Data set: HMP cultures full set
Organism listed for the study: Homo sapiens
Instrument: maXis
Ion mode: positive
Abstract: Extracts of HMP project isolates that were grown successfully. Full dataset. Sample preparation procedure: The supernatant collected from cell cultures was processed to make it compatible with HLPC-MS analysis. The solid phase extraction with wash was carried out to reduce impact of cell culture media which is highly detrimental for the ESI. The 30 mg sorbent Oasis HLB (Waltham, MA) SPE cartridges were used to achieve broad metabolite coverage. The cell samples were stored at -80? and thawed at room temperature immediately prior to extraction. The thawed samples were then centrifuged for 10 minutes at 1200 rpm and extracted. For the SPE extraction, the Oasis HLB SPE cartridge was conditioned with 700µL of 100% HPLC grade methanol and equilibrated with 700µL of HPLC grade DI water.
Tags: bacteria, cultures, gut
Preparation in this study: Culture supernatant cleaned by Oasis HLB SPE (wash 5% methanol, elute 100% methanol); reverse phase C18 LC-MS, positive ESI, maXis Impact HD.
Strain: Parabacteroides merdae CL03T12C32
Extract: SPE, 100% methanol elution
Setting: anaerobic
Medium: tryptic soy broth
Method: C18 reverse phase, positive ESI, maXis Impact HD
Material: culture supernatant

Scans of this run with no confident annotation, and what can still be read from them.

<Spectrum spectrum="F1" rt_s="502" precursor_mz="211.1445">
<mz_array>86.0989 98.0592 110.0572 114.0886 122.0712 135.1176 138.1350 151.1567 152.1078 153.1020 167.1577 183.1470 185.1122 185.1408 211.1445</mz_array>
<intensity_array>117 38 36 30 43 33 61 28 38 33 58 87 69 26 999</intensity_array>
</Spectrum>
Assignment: Ion formula probably C11H19N2O2+.

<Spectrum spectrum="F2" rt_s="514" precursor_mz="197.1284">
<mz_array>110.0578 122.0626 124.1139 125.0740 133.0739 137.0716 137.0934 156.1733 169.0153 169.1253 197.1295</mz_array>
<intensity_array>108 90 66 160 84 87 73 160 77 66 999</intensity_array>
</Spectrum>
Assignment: Ion formula probably C10H17N2O2+.

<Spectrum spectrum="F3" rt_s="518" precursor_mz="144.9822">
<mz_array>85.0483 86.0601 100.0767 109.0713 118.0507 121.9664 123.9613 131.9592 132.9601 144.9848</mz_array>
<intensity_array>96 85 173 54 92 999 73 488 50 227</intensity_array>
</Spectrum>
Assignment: Reads as inorganic or metal-containing ion. Estimated probability 0.80.

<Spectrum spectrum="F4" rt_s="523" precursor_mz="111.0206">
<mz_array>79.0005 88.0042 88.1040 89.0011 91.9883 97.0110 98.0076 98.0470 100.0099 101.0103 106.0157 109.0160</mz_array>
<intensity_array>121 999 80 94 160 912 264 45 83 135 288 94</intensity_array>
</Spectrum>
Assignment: Ion formula probably C2H8O3P+. A better scan would help confirm this. Much of the strong signal is not assigned to this ion.

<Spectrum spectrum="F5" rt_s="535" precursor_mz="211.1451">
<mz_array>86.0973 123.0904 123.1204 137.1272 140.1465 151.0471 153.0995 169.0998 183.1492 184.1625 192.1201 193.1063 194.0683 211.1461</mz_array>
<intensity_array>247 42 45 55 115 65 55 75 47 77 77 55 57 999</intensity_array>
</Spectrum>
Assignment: Composition C11H19N2O2+; not identified further. A better scan would help confirm this.

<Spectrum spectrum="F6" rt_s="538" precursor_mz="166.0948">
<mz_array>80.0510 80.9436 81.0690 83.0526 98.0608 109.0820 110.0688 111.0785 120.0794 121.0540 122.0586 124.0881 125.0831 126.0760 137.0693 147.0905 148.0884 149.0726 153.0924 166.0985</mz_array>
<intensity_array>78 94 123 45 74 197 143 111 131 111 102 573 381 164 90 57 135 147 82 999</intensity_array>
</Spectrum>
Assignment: Low-mass fragments fit 98.0608 C5H8NO+.

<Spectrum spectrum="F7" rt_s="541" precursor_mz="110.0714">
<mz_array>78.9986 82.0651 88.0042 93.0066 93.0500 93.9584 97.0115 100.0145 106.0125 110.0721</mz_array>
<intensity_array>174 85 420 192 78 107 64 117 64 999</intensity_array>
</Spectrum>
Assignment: Composition C5H8N3+; not identified further. A better scan would help confirm this.

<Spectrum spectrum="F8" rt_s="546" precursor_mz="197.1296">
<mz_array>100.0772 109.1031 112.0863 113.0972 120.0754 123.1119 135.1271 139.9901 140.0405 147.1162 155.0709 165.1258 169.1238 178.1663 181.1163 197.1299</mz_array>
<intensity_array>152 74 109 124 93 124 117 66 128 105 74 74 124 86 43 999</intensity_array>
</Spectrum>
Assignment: Ion formula probably C10H17N2O2+. A better scan would help confirm this.

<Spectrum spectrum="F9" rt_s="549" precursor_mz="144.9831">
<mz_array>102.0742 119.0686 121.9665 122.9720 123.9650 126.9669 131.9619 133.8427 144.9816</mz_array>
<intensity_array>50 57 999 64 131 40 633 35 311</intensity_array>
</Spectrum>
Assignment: Reads as inorganic or metal-containing ion. Estimated probability 0.80.

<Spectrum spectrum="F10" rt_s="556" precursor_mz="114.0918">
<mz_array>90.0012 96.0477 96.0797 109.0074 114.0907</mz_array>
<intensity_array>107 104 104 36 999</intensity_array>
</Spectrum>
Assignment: Likely formula C6H11NO ([M+H]+, ion C6H12NO+).

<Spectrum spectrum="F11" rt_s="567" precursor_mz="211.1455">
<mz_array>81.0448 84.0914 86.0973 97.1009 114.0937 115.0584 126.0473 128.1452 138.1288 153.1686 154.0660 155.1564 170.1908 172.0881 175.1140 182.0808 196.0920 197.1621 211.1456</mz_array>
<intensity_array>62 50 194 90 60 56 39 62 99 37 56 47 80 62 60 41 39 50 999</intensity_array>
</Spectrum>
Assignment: Composition C11H19N2O2+; not identified further. A better scan would help confirm this.

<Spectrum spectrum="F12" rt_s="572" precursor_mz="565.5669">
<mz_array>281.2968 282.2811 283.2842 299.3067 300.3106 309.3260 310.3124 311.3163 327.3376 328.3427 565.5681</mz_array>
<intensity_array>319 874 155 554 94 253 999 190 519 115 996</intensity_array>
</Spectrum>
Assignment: Likely N-[2-(hexadecanoylamino)ethyl]octadecanamide, CCCCCCCCCCCCCCCCCC(=O)NCCNC(=O)CCCCCCCCCCCCCCC or a close isomer (C36H72N2O2, [M+H]+). Class: Fatty Acyls. Estimated probability 0.73.
Possible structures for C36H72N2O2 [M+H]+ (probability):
- 73% N-[2-(hexadecanoylamino)ethyl]octadecanamide, CCCCCCCCCCCCCCCCCC(=O)NCCNC(=O)CCCCCCCCCCCCCCC
- 27% other

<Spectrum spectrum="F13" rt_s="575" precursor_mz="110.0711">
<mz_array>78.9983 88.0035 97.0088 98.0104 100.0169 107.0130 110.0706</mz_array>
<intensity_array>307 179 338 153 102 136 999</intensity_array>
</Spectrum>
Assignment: Likely formula C5H7N3 ([M+H]+, ion C5H8N3+).

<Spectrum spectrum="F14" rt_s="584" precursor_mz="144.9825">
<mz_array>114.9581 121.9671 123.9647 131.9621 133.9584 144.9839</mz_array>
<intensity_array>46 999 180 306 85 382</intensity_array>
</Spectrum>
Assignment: Reads as inorganic or metal-containing ion. Estimated probability 0.80.

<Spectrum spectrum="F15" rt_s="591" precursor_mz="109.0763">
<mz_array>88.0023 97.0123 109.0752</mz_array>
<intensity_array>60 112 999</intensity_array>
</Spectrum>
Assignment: Ion formula probably C6H9N2+.

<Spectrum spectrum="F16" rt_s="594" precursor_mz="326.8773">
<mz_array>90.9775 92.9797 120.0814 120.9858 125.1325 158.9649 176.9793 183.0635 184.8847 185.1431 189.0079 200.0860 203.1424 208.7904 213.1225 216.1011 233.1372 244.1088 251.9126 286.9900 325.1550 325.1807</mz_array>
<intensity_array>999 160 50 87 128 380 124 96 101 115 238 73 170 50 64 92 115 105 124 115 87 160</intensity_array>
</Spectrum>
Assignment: Reads as salt cluster ion (C2H4O4Cl2F3Na3K+). A better scan would help confirm this. Estimated probability 0.95.

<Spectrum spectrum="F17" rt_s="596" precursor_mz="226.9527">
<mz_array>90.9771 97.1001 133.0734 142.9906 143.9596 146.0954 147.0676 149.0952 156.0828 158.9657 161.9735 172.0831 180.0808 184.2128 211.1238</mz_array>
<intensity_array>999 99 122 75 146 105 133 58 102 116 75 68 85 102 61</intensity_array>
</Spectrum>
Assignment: Reads as salt cluster ion (C3HO4F3Na3+). A better scan would help confirm this. Estimated probability 0.95.

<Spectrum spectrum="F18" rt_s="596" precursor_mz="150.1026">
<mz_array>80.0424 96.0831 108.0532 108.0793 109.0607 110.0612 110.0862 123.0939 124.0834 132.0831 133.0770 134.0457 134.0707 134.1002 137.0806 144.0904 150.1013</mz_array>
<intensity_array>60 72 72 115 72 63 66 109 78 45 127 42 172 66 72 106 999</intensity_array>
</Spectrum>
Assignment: Precursor loses NH3 to 133.0770. Likely formula C8H11N3 ([M+H]+, ion C8H12N3+).

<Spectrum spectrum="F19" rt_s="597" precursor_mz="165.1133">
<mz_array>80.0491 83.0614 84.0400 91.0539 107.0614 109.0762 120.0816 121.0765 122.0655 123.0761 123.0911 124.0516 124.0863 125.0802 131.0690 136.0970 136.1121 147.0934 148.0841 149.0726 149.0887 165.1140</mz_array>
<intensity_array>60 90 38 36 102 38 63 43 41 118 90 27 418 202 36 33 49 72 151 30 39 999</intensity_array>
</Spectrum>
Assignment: Ion formula probably C8H13N4+. Estimated probability 0.84.
